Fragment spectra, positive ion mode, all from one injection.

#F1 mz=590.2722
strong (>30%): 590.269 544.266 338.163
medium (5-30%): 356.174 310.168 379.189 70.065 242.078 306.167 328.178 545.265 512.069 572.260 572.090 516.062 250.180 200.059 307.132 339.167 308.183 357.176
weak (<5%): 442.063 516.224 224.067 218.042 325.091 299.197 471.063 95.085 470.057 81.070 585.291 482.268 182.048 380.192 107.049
Losses from the precursor: H2O to 572.260, CH2O2 to 544.266. Low-mass fragments fit 95.085 C7H11+, 81.070 C6H9+, 70.065 C4H8N+. Possible markers: 70.065 (proline immonium). Formula candidates: C26H44N3O10S+ (score 0.41, explains 89%). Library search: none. Retention time: 5.9 min.

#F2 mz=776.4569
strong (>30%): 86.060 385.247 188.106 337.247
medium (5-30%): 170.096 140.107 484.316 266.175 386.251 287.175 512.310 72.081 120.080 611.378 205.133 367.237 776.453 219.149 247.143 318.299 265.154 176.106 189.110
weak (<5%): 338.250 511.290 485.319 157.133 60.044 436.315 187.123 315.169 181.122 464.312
Low-mass fragments fit 170.096 C12H12N+, 140.107 C8H14NO+, 120.080 C8H10N+, 86.060 C4H8NO+, 72.081 C4H10N+. No confident formula. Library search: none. Retention time: 5.9 min.

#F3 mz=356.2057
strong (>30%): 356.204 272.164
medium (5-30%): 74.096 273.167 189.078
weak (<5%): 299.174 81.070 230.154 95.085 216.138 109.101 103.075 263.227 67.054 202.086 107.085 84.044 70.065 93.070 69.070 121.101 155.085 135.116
Low-mass fragments fit 109.101 C8H13+, 103.075 C5H11O2+, 95.085 C7H11+, 81.070 C6H9+, 74.096 C4H12N+. Formula candidates: C18H30NO6+ (score 0.30, explains 76%). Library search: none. Retention time: 5.9 min.

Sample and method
Organism listed for the study: Alternaria
Instrument: Q Exactive
Run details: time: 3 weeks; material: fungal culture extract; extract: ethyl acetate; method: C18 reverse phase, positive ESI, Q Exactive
Project: Chemical and Genetic Fungal Diversity
MassIVE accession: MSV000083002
